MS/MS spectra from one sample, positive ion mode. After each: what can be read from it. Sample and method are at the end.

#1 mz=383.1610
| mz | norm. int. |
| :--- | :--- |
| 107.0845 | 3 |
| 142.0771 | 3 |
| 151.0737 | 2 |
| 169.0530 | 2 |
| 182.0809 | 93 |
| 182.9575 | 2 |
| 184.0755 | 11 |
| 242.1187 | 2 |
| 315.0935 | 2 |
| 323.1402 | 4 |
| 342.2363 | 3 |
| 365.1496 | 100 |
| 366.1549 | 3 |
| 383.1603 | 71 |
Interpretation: C21H23N2O5+; most likely C21H22N2O5 as [M+H]+. No structure assigned. It comes off at 349 s.
Annotated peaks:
182.0809: C9H12NO3+
184.0755: C12H10NO+
365.1496: C21H21N2O4+ loss of H2O
383.1603: precursor
Structure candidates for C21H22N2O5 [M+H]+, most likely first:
3-hydroxysperadine A, CC(O)=C1C(=O)C2C3C(Cc4cccc5c4C3(O)C(=O)N5C)C(C)(C)N2C1=O: 50%
something else: 50%

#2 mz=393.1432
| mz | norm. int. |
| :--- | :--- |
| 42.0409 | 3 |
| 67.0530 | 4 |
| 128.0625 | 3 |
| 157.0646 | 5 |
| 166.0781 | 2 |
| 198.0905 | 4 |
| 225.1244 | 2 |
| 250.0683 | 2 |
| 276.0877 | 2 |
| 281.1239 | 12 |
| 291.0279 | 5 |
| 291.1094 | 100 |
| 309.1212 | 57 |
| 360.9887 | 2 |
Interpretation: Best ion formula, uncertain: C20H22N2NaO5+. This scan alone may not settle the call. It comes off at 316 s.
Annotated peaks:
67.0530: C5H7+
157.0646: C11H9O+
198.0905: C13H12NO+
281.1239: C15H18N2NaO2+
291.1094: C16H16N2NaO2+
Structure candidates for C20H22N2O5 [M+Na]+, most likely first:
Speradine D, CC(=O)CC(=O)N1C(=O)C2C(Cc3cccc4c3C2(O)C(=O)N4C)C1(C)C: 29%
something else: 71%

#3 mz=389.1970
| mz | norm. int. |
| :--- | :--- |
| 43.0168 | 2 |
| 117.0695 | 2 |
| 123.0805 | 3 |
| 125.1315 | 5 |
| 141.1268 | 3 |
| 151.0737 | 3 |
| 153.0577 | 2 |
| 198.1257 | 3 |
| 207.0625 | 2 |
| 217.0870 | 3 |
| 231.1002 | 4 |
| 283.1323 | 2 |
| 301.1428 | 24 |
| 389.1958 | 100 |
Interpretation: Best ion formula, uncertain: C22H29O6+. It comes off at 340 s.
Annotated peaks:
43.0168: C2H3O+
117.0695: C9H9+
123.0805: C8H11O+
125.1315: C9H17+
141.1268: C9H17O+
151.0737: C9H11O2+
231.1002: C14H15O3+
283.1323: C18H19O3+
301.1428: C18H21O4+ loss of C4H8O2
389.1958: precursor
Structure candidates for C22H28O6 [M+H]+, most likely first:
7-desmethylcitreoviridin, COc1cc(=O)oc(C=CC=CC=CC=CC2(C)OC(C)C(C)(O)C2O)c1C: 17%
something else: 83%

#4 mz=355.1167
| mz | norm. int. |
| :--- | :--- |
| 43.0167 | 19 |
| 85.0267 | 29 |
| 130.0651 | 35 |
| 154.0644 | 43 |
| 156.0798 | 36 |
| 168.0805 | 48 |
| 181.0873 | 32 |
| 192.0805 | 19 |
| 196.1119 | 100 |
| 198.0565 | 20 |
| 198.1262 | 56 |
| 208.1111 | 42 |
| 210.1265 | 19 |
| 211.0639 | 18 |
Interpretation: The ion is C18H20NaO6+. Another ion of the same compound would help confirm this. Much of the strong signal is not assigned to this ion. It comes off at 317 s.

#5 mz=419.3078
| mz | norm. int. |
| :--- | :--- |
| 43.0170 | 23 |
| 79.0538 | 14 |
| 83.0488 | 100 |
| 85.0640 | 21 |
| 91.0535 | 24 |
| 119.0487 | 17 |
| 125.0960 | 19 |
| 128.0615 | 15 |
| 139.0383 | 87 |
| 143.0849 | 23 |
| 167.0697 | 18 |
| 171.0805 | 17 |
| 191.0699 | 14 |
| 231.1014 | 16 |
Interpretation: Low-mass fragments fit 143.0849 C11H11+, 91.0535 C7H7+, 79.0538 C6H7+, 43.0170 C2H3O+. Often a marker: 91.0535 (benzyl or tropylium); isomers are possible. It comes off at 329 s.

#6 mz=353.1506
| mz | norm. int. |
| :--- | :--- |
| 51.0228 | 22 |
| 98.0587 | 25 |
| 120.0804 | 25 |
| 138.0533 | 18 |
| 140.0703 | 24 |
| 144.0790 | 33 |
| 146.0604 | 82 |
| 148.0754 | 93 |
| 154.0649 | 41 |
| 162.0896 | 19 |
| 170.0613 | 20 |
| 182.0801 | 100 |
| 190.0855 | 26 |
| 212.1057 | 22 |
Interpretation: C20H21N2O4+; most likely C20H20N2O4 as [M+H]+. No structure assigned. This scan alone may not settle the call. It comes off at 363 s.
Annotated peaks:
51.0228: C4H3+
98.0587: C5H8NO+
120.0804: C8H10N+
138.0533: C7H8NO2+
140.0703: C7H10NO2+
144.0790: C10H10N+
146.0604: C9H8NO+
148.0754: C9H10NO+
154.0649: C11H8N+
162.0896: C10H12NO+
182.0801: C9H12NO3+
190.0855: C11H12NO2+
212.1057: C14H14NO+

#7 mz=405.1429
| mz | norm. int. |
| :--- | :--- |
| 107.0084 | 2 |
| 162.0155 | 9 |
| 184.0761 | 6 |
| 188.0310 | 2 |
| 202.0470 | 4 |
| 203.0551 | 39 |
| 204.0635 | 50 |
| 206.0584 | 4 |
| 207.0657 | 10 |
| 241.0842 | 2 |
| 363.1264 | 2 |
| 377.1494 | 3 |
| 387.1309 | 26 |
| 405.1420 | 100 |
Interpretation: Ranked ion formulas (unconfirmed): C21H22N2NaO5+ 0.50; C18H21N4O7+ 0.36. The first would be C21H22N2O5 as [M+Na]+. Assuming C21H22N2NaO5+: main product ions: 387.1309 C21H20N2NaO4+, 207.0657 C11H11O4+, 206.0584 C14H8NO+, 202.0470 C9H9NNaO3+, 188.0310 C8H7NNaO3+, 184.0761 C12H10NO+, 162.0155 C6H5NNaO3+. Neutral losses: H2O to 387.1309. It comes off at 348 s.

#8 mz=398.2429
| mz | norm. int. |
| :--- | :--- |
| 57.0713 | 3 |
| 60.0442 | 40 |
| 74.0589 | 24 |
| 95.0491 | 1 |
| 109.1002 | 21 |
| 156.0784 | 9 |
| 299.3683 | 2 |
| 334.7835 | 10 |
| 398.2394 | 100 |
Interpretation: Tentatively CC(C)(C)C(=O)Nc1cc(NC(=O)C(C)(C)C)cc(NC(=O)C(C)(C)C)c1 (C21H33N3O3, [M+Na]+). Another ion of the same compound would help confirm this. It comes off at 383 s.
Annotated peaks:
60.0442: C2H6NO+
74.0589: C3H8NO+
109.1002: C8H13+
156.0784: C9H11NNa+
398.2394: precursor

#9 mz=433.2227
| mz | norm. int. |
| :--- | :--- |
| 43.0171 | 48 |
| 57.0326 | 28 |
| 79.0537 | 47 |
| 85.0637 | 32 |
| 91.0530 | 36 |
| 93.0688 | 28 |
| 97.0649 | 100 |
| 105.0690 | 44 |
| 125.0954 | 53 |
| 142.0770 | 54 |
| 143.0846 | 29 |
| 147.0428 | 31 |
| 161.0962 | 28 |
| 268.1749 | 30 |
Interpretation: Best ion formula, uncertain: C24H33O7+. It comes off at 354 s.
Annotated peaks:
43.0171: C2H3O+
57.0326: C3H5O+
79.0537: C6H7+
85.0637: C5H9O+
91.0530: C7H7+
93.0688: C7H9+
97.0649: C6H9O+
105.0690: C8H9+
125.0954: C8H13O+
142.0770: C11H10+•
143.0846: C11H11+
147.0428: C9H7O2+
161.0962: C11H13O+
Structure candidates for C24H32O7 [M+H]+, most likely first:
Etiproston, O=C(O)CCCC=CCC1C(O)CC(O)C1C=CC1(COc2ccccc2)OCCO1: 25%
C=C1C(=O)OC2C1C(OC(C)=O)CC(C)=CC(OC(C)=O)CC(C)=CCCC1(C)OC21: 11%
something else: 64%

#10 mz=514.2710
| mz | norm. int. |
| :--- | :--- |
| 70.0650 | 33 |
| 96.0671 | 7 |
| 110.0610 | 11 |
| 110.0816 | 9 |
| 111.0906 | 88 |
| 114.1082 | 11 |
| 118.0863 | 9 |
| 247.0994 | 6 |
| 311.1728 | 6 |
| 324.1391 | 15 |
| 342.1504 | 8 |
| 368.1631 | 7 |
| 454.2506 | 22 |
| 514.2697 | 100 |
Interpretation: Low-mass fragments fit 118.0863 C5H12NO2+, 70.0650 C4H8N+. Often a marker: 70.0650 (proline immonium); isomers are possible. It comes off at 309 s.

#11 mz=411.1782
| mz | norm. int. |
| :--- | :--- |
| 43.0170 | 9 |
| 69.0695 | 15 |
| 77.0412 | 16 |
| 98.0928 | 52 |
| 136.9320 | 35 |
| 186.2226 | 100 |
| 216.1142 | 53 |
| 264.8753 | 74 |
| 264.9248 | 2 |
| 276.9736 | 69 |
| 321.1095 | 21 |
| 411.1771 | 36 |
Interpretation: The ion is C22H28NaO6+. Another ion of the same compound would help confirm this. Much of the strong signal is not assigned to this ion. It comes off at 343 s.

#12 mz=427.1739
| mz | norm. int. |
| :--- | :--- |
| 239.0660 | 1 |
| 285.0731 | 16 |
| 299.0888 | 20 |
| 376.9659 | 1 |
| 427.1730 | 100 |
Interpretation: C22H28NaO7+; most likely C22H28O7 as [M+Na]+. No structure assigned. It comes off at 308 s.
Annotated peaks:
239.0660: C13H12NaO3+
427.1730: precursor
Structure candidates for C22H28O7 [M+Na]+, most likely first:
Asteltoxin C, COc1cc(=O)oc(C=CC=CC=CC2OC3OC(C)C(C)(O)C3(C)C2O)c1C: 23%
something else: 77%

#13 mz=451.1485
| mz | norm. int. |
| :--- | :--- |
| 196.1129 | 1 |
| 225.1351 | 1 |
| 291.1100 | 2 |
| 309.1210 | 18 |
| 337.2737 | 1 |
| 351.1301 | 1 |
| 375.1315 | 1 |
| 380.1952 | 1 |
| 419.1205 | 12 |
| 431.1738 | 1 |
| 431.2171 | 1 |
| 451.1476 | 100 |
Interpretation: Best ion formula, uncertain: C22H24N2NaO7+. It comes off at 358 s.
Annotated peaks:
419.1205: C21H20N2NaO6+ loss of CH4O
451.1476: precursor

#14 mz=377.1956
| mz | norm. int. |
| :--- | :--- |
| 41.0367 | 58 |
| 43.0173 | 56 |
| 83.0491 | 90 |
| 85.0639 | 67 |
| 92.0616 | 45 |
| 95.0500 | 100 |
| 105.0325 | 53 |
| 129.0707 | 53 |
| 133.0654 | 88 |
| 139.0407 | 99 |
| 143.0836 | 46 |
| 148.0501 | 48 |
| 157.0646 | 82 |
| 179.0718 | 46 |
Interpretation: Best ion formula, uncertain: C21H29O6+. It comes off at 351 s.
Annotated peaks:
43.0173: C2H3O+
83.0491: C5H7O+
85.0639: C5H9O+
92.0616: C7H8+•
105.0325: C7H5O+
133.0654: C9H9O+
157.0646: C11H9O+
Structure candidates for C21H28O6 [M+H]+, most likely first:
Rhipocephalin, CC(=O)OC=CC(=COC(C)=O)C(CC=C(C)C=CC=C(C)C)OC(C)=O: 16%
something else: 84%

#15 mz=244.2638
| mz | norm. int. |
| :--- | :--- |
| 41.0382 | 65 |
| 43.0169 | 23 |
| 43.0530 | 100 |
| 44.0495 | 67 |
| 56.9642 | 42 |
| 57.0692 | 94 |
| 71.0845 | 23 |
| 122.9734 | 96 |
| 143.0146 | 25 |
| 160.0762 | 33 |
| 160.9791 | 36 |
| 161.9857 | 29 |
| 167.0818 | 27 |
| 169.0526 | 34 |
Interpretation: Best ion formula, uncertain: C15H34NO+. Much of the strong signal is not assigned to this ion. It comes off at 370 s.

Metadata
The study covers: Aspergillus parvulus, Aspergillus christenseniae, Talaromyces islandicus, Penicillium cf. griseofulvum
Acquired on: 6545 Q-TOF LC/MS
Study design: Screening of filamentous fungi for production of quinones (toluquinone, terreic acid, anthraquinones) on several agar and liquid media. Extracts of colonies, agar or supernatant were analysed by UHPLC-DAD-QTOF MS to see which strains and media yield the quinones.
Dataset: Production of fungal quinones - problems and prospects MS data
